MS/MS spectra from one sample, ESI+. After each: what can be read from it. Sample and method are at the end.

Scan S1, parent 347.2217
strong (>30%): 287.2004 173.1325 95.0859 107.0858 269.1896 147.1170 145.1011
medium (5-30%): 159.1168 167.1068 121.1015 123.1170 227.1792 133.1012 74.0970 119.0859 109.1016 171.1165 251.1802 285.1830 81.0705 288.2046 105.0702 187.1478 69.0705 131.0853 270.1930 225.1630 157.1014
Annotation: C21H31O4+; most likely C21H30O4 as [M+H]+. No structure assigned. Observed at 319 s.
Fragment ions: m/z 287.2004 C19H27O2+ loss of C2H4O2 | m/z 269.1896 C19H25O+ loss of C2H6O3 | m/z 251.1802 C19H23+ loss of C2H8O4 | m/z 227.1792 C17H23+ | m/z 187.1478 C14H19+ | m/z 173.1325 C13H17+ | m/z 171.1165 C13H15+ | m/z 167.1068 C10H15O2+ | m/z 159.1168 C12H15+ | m/z 157.1014 C12H13+ | m/z 147.1170 C11H15+ | m/z 145.1011 C11H13+ | m/z 131.0853 C10H11+ | m/z 123.1170 C9H15+ | m/z 119.0859 C9H11+ | m/z 109.1016 C8H13+ | m/z 107.0858 C8H11+ | m/z 105.0702 C8H9+ | m/z 95.0859 C7H11+ | m/z 81.0705 C6H9+ | m/z 69.0705 C5H9+
Chance of each structure for C21H30O4 [M+H]+: CC(=O)OC1CCC2(C)C(=CCC3C4CC(=O)OCC4(C)CCC32)C1 (7%) | CC(=O)OC1CCC2(C)C3CCC4(C)C(=O)CCC4C3CC3OC32C1 (3%) | not listed (90%)

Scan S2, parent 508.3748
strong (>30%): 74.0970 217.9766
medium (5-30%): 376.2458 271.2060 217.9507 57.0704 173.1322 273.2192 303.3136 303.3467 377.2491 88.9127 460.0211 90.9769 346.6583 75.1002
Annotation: Tentative formulas, best first: C26H55NO6P+ (40% of fragment height). By mass alone: 74.0970 C4H12N+, 57.0704 C4H9+. Observed at 320 s.

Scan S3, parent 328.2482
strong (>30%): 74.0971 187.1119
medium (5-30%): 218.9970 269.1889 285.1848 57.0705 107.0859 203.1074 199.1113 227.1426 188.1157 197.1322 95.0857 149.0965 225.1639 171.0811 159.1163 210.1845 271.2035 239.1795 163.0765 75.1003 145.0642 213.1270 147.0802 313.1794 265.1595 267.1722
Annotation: Ion formula probably C18H34NO4+. Observed at 321 s.
Fragment ions: m/z 239.1795 C18H23+ loss of H11NO4 | m/z 225.1639 C17H21+ | m/z 197.1322 C15H17+ | m/z 171.0811 C12H11O+ | m/z 163.0765 C10H11O2+ | m/z 159.1163 C12H15+ | m/z 149.0965 C10H13O+ | m/z 147.0802 C10H11O+ | m/z 145.0642 C10H9O+ | m/z 107.0859 C8H11+ | m/z 95.0857 C7H11+ | m/z 74.0971 C4H12N+ | m/z 57.0705 C4H9+

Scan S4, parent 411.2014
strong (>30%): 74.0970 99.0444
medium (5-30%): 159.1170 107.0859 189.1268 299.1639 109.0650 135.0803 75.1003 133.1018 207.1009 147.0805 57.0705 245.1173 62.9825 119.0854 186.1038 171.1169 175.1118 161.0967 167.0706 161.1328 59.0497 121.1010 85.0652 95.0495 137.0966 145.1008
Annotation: Ion formula probably C21H31O8+. Observed at 322 s.
Fragment ions: m/z 299.1639 C19H23O3+ | m/z 245.1173 C15H17O3+ | m/z 189.1268 C13H17O+ | m/z 175.1118 C12H15O+ | m/z 171.1169 C13H15+ | m/z 167.0706 C9H11O3+ | m/z 161.1328 C12H17+ | m/z 161.0967 C11H13O+ | m/z 159.1170 C12H15+ | m/z 147.0805 C10H11O+ | m/z 145.1008 C11H13+ | m/z 137.0966 C9H13O+ | m/z 135.0803 C9H11O+ | m/z 119.0854 C9H11+ | m/z 109.0650 C7H9O+ | m/z 107.0859 C8H11+ | m/z 99.0444 C5H7O2+ | m/z 95.0495 C6H7O+ | m/z 85.0652 C5H9O+ | m/z 59.0497 C3H7O+ | m/z 57.0705 C4H9+

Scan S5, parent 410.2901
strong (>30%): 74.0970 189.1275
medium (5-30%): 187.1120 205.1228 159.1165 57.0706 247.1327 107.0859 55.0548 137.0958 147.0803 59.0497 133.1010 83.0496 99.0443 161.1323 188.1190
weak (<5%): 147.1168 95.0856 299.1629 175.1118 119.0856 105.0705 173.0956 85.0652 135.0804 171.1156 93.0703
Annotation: Ion formula probably C23H40NO5+. Observed at 324 s.
Fragment ions: m/z 205.1228 C13H17O2+ | m/z 189.1275 C13H17O+ | m/z 187.1120 C13H15O+ | m/z 175.1118 C12H15O+ | m/z 173.0956 C12H13O+ | m/z 161.1323 C12H17+ | m/z 159.1165 C12H15+ | m/z 147.1168 C11H15+ | m/z 147.0803 C10H11O+ | m/z 137.0958 C9H13O+ | m/z 135.0804 C9H11O+ | m/z 119.0856 C9H11+ | m/z 107.0859 C8H11+ | m/z 105.0705 C8H9+ | m/z 99.0443 C5H7O2+ | m/z 95.0856 C7H11+ | m/z 93.0703 C7H9+ | m/z 85.0652 C5H9O+ | m/z 83.0496 C5H7O+ | m/z 74.0970 C4H12N+ | m/z 59.0497 C3H7O+ | m/z 57.0706 C4H9+ | m/z 55.0548 C4H7+

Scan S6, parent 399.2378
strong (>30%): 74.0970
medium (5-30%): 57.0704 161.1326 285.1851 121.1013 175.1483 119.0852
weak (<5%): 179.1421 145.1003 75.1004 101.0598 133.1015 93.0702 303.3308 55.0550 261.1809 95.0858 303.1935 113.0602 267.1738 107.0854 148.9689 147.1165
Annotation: Ion formula probably C21H35O7+. Another ion of the same compound would help confirm this. Some main peaks are unassigned, so the spectrum may be mixed. Observed at 325 s.

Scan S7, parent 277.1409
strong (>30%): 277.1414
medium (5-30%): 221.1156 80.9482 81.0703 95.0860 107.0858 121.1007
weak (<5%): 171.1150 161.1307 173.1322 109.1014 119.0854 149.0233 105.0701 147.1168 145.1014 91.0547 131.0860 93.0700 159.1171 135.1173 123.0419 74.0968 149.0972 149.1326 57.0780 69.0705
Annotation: Ion formula probably C14H22NaO4+. Observed at 327 s.
Fragment ions: m/z 277.1414 C14H22NaO4+ (precursor) | m/z 221.1156 C11H18NaO3+ loss of C3H4O | m/z 173.1322 C13H17+ | m/z 159.1171 C12H15+ | m/z 149.1326 C11H17+ | m/z 149.0972 C10H13O+ | m/z 147.1168 C11H15+ | m/z 145.1014 C11H13+ | m/z 135.1173 C10H15+ | m/z 131.0860 C10H11+ | m/z 123.0419 C5H8NaO2+ | m/z 119.0854 C9H11+ | m/z 109.1014 C8H13+ | m/z 107.0858 C8H11+ | m/z 105.0701 C8H9+ | m/z 95.0860 C7H11+ | m/z 93.0700 C7H9+ | m/z 91.0547 C7H7+ | m/z 81.0703 C6H9+ | m/z 69.0705 C5H9+

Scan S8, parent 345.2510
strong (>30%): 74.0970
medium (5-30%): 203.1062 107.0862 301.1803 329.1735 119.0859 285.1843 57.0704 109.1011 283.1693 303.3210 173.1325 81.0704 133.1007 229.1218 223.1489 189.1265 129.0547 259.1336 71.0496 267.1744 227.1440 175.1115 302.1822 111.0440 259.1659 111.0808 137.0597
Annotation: By mass alone: 129.0547 C6H9O3+, 119.0859 C9H11+, 111.0808 C7H11O+, 111.0440 C6H7O2+, 109.1011 C8H13+, 107.0862 C8H11+, 81.0704 C6H9+, 74.0970 C4H12N+, 71.0496 C4H7O+, 57.0704 C4H9+. Observed at 329 s.

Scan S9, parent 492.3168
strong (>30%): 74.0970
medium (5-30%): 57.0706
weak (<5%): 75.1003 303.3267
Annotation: Tentative formulas, best first: C24H46NO9+ (40% of fragment height). By mass alone: 74.0970 C4H12N+. Observed at 330 s.

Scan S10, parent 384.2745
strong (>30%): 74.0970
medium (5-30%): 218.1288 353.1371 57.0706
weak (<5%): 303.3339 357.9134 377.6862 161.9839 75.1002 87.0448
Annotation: Tentative formulas, best first: C21H38NO5+ (34% of fragment height). By mass alone: 74.0970 C4H12N+. Observed at 337 s.

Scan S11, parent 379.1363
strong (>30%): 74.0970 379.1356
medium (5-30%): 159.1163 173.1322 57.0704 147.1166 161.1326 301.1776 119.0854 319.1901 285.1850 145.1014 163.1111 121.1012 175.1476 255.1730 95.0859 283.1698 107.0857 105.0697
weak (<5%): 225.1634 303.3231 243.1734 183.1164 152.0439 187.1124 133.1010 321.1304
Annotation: By mass alone: 161.1326 C12H17+, 145.1014 C11H13+, 119.0854 C9H11+, 107.0857 C8H11+, 105.0697 C8H9+, 95.0859 C7H11+, 74.0970 C4H12N+, 57.0704 C4H9+. Observed at 339 s.

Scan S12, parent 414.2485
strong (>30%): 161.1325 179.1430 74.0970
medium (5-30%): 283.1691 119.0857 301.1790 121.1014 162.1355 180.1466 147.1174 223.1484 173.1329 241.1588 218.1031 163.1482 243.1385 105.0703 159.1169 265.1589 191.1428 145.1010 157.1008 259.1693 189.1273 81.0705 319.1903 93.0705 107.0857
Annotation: Ion formula probably C21H36NO7+. Observed at 340 s.
Fragment ions: m/z 319.1903 C19H27O4+ loss of C2H9NO3 | m/z 283.1691 C19H23O2+ | m/z 265.1589 C19H21O+ | m/z 223.1484 C17H19+ | m/z 218.1031 C9H16NO5+ | m/z 191.1428 C13H19O+ | m/z 189.1273 C13H17O+ | m/z 179.1430 C12H19O+ | m/z 173.1329 C13H17+ | m/z 163.1482 C12H19+ | m/z 161.1325 C12H17+ | m/z 159.1169 C12H15+ | m/z 157.1008 C12H13+ | m/z 147.1174 C11H15+ | m/z 145.1010 C11H13+ | m/z 119.0857 C9H11+ | m/z 107.0857 C8H11+ | m/z 105.0703 C8H9+ | m/z 93.0705 C7H9+ | m/z 81.0705 C6H9+

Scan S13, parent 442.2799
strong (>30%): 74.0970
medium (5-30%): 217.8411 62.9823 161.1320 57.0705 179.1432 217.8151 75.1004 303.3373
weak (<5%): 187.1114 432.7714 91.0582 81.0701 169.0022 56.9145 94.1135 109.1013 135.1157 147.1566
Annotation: Ion formula probably C23H40NO7+. Observed at 340 s.
Fragment ions: m/z 187.1114 C13H15O+ | m/z 179.1432 C12H19O+ | m/z 161.1320 C12H17+ | m/z 74.0970 C4H12N+ | m/z 57.0705 C4H9+

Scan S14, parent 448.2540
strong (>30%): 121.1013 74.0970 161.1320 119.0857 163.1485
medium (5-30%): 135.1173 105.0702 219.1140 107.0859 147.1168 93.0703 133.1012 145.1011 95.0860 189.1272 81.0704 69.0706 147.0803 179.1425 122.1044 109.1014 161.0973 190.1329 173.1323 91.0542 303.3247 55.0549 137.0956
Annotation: Ion formula probably C21H38NO9+. Observed at 340 s.
Fragment ions: m/z 189.1272 C13H17O+ | m/z 179.1425 C12H19O+ | m/z 173.1323 C13H17+ | m/z 163.1485 C12H19+ | m/z 161.1320 C12H17+ | m/z 161.0973 C11H13O+ | m/z 147.1168 C11H15+ | m/z 147.0803 C10H11O+ | m/z 145.1011 C11H13+ | m/z 137.0956 C9H13O+ | m/z 135.1173 C10H15+ | m/z 119.0857 C9H11+ | m/z 109.1014 C8H13+ | m/z 107.0859 C8H11+ | m/z 105.0702 C8H9+ | m/z 95.0860 C7H11+ | m/z 93.0703 C7H9+ | m/z 91.0542 C7H7+ | m/z 81.0704 C6H9+ | m/z 69.0706 C5H9+ | m/z 55.0549 C4H7+

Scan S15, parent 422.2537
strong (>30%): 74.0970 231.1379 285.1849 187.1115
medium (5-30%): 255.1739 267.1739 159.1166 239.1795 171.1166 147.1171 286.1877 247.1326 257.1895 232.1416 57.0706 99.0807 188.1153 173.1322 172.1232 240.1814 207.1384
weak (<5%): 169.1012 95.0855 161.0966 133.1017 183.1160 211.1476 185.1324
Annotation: Ion formula probably C23H36NO6+. Observed at 342 s.
Fragment ions: m/z 285.1849 C19H25O2+ | m/z 255.1739 C18H23O+ | m/z 247.1326 C15H19O3+ | m/z 239.1795 C18H23+ | m/z 231.1379 C15H19O2+ | m/z 211.1476 C16H19+ | m/z 207.1384 C13H19O2+ | m/z 187.1115 C13H15O+ | m/z 173.1322 C13H17+ | m/z 171.1166 C13H15+ | m/z 169.1012 C13H13+ | m/z 161.0966 C11H13O+ | m/z 159.1166 C12H15+ | m/z 147.1171 C11H15+ | m/z 99.0807 C6H11O+ | m/z 95.0855 C7H11+ | m/z 57.0706 C4H9+

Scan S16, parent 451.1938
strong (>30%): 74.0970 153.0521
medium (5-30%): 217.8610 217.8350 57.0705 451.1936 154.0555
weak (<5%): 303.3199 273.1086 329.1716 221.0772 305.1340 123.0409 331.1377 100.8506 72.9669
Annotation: By mass alone: 74.0970 C4H12N+. Observed at 343 s.

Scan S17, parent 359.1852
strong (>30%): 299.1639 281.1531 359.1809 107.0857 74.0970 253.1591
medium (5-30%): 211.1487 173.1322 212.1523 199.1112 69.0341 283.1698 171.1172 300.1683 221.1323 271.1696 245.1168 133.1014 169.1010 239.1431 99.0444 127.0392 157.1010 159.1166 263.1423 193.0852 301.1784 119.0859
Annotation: Mass differences fit C2H4O2 to 299.1639. By mass alone: 171.1172 C13H15+, 169.1010 C13H13+, 127.0392 C6H7O3+, 119.0859 C9H11+, 107.0857 C8H11+, 99.0444 C5H7O2+, 74.0970 C4H12N+, 69.0341 C4H5O+. Observed at 343 s.

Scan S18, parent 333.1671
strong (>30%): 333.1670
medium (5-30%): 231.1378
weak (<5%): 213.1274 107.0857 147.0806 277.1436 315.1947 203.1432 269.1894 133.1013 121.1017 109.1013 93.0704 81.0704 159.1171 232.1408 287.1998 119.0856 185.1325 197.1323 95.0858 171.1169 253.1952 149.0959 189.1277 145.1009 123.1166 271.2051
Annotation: By mass alone: 171.1169 C13H15+, 159.1171 C12H15+, 149.0959 C10H13O+, 123.1166 C9H15+, 119.0856 C9H11+, 109.1013 C8H13+, 107.0857 C8H11+, 95.0858 C7H11+, 93.0704 C7H9+, 81.0704 C6H9+. Observed at 347 s.

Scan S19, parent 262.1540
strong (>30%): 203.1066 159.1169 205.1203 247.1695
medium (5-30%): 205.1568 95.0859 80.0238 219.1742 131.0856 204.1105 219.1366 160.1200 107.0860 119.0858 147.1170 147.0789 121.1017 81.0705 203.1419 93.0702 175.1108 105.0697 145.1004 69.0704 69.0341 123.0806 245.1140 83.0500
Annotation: By mass alone: 159.1169 C12H15+, 147.1170 C11H15+, 131.0856 C10H11+, 123.0806 C8H11O+, 119.0858 C9H11+, 107.0860 C8H11+, 105.0697 C8H9+, 95.0859 C7H11+, 93.0702 C7H9+, 81.0705 C6H9+, 69.0704 C5H9+, 69.0341 C4H5O+. Observed at 349 s.

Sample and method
Source given for the study: environmental samples
MS platform: Q Exactive HF
Preparation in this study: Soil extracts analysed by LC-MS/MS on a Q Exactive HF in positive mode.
Method: positive mode LC-MS/MS, Q Exactive HF
Setting: forest
Material: forest soil
Dataset: Tuebingen Forest Soil Meta-Metabolome
